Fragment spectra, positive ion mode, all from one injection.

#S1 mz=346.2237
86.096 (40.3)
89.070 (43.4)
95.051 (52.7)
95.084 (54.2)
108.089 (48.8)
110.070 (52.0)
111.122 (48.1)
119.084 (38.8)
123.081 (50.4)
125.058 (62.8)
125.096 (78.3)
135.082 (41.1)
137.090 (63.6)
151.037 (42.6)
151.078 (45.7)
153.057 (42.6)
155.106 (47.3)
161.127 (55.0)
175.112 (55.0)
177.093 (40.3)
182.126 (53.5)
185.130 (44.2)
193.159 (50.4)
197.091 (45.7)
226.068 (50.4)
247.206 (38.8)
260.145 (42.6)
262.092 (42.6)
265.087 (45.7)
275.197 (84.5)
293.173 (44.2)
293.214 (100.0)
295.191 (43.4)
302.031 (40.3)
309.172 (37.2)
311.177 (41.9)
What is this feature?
Ion formula probably C17H32NO6+. The call may need more than this one scan. Some main peaks are unassigned, so the spectrum may be mixed. tR 3.5 min.

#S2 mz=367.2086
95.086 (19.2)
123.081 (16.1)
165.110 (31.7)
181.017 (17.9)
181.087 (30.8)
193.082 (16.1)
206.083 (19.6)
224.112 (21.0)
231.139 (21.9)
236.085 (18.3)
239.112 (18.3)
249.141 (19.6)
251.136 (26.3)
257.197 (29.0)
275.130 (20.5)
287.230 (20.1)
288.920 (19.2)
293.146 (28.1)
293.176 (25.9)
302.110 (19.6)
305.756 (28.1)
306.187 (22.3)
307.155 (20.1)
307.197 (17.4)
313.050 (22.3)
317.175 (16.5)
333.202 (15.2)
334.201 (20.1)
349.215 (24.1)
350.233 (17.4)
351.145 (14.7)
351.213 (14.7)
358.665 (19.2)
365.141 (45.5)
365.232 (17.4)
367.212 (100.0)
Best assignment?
Ion formula probably C16H27N6O4+. This scan alone may not settle the call. tR 3.5 min.

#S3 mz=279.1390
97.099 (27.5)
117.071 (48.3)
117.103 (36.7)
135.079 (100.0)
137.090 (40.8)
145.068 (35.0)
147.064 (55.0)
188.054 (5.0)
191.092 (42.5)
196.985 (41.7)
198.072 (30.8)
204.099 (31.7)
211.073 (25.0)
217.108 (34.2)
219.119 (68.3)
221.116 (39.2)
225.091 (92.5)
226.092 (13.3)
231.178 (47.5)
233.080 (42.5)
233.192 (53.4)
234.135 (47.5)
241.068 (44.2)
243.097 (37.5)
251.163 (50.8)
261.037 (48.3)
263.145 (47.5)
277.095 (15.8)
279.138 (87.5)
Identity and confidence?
Ion formula probably C19H19O2+. May be an in-source fragment. Some main peaks are unassigned, so the spectrum may be mixed. tR 3.5 min.

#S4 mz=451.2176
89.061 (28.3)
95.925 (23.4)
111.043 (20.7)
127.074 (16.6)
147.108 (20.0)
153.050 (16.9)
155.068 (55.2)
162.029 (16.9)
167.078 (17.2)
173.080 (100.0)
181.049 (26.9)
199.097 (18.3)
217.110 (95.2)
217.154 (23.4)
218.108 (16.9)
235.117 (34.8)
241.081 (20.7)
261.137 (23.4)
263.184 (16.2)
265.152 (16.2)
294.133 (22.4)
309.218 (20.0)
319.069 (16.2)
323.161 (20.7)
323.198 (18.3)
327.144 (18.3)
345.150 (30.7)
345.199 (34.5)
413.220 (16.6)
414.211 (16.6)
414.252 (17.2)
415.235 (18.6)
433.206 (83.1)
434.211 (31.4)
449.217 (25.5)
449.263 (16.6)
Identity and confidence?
The ion is C20H35O11+. This scan alone may not settle the call. Some main peaks are unassigned, so the spectrum may be mixed. tR 3.6 min.

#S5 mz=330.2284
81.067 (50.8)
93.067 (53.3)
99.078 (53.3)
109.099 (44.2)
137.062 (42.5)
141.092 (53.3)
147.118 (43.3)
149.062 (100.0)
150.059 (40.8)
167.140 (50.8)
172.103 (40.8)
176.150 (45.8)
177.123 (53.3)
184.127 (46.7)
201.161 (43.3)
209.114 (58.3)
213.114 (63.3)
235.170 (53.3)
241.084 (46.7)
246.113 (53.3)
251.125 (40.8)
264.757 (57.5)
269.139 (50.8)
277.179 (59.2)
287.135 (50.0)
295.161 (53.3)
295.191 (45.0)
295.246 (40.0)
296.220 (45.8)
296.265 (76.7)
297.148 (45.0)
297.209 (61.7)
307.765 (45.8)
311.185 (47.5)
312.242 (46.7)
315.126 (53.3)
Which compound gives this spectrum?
Ion formula probably C17H32NO5+. Some main peaks are unassigned, so the spectrum may be mixed. tR 3.6 min.

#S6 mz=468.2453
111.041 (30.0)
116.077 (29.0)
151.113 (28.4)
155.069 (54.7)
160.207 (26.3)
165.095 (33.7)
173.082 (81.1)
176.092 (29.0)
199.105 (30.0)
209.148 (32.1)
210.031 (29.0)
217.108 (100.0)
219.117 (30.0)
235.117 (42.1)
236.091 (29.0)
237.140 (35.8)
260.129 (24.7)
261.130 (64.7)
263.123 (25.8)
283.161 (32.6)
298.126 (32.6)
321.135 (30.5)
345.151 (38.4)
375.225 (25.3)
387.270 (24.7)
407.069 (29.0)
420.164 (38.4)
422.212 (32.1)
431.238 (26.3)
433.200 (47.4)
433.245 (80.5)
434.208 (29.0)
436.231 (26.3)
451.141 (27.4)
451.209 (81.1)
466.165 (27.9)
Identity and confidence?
The ion is C20H38NO11+. This scan alone may not settle the call. tR 3.6 min.

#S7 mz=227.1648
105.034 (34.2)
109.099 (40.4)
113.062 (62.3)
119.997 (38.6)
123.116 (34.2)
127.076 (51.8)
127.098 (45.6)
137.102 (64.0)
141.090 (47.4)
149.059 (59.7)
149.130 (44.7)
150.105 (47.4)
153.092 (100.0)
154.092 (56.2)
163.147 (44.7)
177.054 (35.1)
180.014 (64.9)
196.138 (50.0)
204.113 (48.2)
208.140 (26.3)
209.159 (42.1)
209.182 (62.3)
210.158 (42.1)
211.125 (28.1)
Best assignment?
Ion formula probably C13H23O3+. This scan alone may not settle the call. Some main peaks are unassigned, so the spectrum may be mixed. tR 3.6 min.

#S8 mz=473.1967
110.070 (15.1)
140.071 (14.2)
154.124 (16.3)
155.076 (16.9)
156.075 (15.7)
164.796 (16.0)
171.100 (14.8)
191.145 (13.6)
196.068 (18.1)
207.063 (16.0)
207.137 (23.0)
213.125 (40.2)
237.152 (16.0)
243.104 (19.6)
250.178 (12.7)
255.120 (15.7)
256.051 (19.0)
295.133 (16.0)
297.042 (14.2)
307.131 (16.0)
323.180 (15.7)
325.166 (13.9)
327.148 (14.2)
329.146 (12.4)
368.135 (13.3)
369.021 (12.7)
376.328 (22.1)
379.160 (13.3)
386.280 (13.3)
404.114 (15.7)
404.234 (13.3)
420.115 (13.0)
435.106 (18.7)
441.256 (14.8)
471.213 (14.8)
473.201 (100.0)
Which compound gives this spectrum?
Ion formula probably C20H34NaO11+. This ion alone may not settle the call. tR 3.6 min.

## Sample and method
Organism or sample type: Homo sapiens
Acquired on: maXis
Sample: time: week 8; clinical group: healthy; treatment: personal products resumed; material: skin swab, Face; method: C18 positive ESI, maXis Q-TOF
Data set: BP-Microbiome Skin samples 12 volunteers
